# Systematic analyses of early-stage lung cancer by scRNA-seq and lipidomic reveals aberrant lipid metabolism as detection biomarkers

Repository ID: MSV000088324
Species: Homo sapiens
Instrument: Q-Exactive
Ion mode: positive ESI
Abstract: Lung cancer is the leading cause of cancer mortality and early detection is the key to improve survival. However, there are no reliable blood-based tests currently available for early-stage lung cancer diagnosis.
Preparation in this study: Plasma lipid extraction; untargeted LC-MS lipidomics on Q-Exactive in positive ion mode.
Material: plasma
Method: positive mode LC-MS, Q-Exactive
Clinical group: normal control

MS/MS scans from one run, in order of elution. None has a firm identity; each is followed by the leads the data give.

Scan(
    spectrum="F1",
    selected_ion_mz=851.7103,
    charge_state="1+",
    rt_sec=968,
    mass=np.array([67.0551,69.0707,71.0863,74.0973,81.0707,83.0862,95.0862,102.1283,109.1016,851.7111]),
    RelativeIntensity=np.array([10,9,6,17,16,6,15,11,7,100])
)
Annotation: Best ion formula, uncertain: C53H96NaO6+.
Annotated peaks: 851.7111 C53H96NaO6+ (precursor); 109.1016 C8H13+; 95.0862 C7H11+; 83.0862 C6H11+; 81.0707 C6H9+; 71.0863 C5H11+; 69.0707 C5H9+; 67.0551 C5H7+

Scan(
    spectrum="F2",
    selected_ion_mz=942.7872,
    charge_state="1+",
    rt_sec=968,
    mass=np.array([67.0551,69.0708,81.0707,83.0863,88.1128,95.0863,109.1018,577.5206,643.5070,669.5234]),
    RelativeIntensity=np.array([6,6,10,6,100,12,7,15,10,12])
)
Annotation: Best ion formula, uncertain: C57H109KNO6+. This ion alone may not settle the call.
Annotated peaks: 669.5234 C41H74KO4+; 643.5070 C39H72KO4+; 577.5206 C37H69O4+; 109.1018 C8H13+; 95.0863 C7H11+; 88.1128 C5H14N+; 83.0863 C6H11+; 81.0707 C6H9+; 69.0708 C5H9+; 67.0551 C5H7+

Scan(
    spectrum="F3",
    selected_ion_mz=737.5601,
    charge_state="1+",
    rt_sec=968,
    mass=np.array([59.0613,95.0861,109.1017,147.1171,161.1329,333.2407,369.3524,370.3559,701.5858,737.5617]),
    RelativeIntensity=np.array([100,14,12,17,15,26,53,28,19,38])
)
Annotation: Losses from the precursor: HCl to 701.5858. By mass alone: 109.1017 C8H13+, 95.0861 C7H11+, 59.0613 C2H7N2+. No formula scored well. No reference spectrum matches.

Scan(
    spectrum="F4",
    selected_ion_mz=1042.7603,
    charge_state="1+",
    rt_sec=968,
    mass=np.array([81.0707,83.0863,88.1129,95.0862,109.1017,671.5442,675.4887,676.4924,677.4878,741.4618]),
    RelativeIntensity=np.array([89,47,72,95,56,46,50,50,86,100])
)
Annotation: By mass alone: 109.1017 C8H13+, 95.0862 C7H11+, 88.1129 C5H14N+, 83.0863 C6H11+, 81.0707 C6H9+. No formula scored well. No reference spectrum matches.

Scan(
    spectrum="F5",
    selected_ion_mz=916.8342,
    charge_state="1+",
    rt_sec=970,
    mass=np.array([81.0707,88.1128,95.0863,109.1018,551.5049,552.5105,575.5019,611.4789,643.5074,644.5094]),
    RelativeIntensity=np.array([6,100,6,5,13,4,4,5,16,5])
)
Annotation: By mass alone: 109.1018 C8H13+, 95.0863 C7H11+, 88.1128 C5H14N+, 81.0707 C6H9+. No formula scored well. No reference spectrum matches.

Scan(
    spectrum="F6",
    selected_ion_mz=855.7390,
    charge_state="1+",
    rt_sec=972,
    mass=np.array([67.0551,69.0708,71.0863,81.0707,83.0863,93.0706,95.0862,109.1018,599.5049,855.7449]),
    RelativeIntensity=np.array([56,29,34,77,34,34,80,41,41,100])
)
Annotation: By mass alone: 109.1018 C8H13+, 95.0862 C7H11+, 93.0706 C7H9+, 83.0863 C6H11+, 81.0707 C6H9+, 71.0863 C5H11+, 69.0708 C5H9+, 67.0551 C5H7+. No formula scored well. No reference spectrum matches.

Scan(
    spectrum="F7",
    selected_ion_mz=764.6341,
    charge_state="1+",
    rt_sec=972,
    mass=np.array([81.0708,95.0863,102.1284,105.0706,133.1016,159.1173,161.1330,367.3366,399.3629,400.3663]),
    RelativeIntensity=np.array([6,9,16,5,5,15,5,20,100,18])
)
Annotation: By mass alone: 102.1284 C6H16N+, 95.0863 C7H11+, 81.0708 C6H9+. No formula scored well. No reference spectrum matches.

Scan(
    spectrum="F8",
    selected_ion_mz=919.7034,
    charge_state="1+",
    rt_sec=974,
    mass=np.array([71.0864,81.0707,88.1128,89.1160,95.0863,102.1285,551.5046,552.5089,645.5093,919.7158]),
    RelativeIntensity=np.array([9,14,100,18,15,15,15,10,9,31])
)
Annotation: By mass alone: 102.1285 C6H16N+, 95.0863 C7H11+, 88.1128 C5H14N+, 81.0707 C6H9+, 71.0864 C5H11+. No formula scored well. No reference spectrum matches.

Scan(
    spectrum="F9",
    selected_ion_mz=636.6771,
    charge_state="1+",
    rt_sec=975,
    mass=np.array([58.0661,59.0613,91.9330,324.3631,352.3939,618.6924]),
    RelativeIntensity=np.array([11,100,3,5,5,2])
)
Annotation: Formula candidates: C41H86N3O+ (score 0.65, explains 85%). Top candidate: [M+H]+ of C41H85N3O. Under C41H86N3O+: peaks explained: 352.3939 C24H50N+, 324.3631 C22H46N+, 59.0613 C2H7N2+, 58.0661 C3H8N+. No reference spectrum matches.

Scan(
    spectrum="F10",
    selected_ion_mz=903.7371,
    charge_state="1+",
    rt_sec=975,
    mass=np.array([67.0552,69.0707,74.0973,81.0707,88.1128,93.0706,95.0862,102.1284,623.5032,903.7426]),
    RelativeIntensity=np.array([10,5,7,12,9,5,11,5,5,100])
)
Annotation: Ion C57H100NaO6+, likely [M+Na]+ of C57H100O6; structure open.
Annotated peaks: 903.7426 C57H100NaO6+ (precursor); 95.0862 C7H11+; 93.0706 C7H9+; 81.0707 C6H9+; 69.0707 C5H9+; 67.0552 C5H7+

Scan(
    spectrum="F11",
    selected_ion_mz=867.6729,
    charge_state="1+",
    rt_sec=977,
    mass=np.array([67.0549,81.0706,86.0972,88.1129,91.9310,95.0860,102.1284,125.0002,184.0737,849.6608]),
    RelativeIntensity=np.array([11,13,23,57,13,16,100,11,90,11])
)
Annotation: By mass alone: 102.1284 C6H16N+, 95.0860 C7H11+, 88.1129 C5H14N+, 86.0972 C5H12N+, 81.0706 C6H9+, 67.0549 C5H7+. No formula scored well. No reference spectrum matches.

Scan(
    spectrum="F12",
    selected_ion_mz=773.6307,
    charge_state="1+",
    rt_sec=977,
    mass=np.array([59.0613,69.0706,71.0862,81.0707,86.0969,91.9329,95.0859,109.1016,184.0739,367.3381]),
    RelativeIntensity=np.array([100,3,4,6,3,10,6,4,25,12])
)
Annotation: By mass alone: 95.0859 C7H11+, 81.0707 C6H9+, 59.0613 C2H7N2+. No formula scored well. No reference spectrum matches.

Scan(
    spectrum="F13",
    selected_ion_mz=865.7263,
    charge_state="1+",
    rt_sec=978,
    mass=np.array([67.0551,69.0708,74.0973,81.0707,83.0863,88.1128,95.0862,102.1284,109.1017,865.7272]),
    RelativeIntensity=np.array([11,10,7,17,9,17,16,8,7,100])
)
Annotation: Ion C54H98NaO6+, likely [M+Na]+ of C54H98O6; structure open. Class: Glycerolipids.
Annotated peaks: 865.7272 C54H98NaO6+ (precursor); 109.1017 C8H13+; 95.0862 C7H11+; 83.0863 C6H11+; 81.0707 C6H9+; 69.0708 C5H9+; 67.0551 C5H7+

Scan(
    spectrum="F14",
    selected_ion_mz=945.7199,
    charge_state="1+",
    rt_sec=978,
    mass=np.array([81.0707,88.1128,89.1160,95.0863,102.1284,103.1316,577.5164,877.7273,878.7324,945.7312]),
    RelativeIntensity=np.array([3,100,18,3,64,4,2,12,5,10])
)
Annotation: By mass alone: 102.1284 C6H16N+, 88.1128 C5H14N+. No formula scored well. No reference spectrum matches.

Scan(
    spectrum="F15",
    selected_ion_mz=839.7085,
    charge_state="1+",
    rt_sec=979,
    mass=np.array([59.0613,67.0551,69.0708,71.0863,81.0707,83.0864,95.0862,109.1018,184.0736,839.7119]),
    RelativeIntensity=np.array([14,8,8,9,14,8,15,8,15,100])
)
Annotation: By mass alone: 109.1018 C8H13+, 95.0862 C7H11+, 83.0864 C6H11+, 81.0707 C6H9+, 71.0863 C5H11+, 69.0708 C5H9+, 67.0551 C5H7+, 59.0613 C2H7N2+. No formula scored well. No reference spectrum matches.
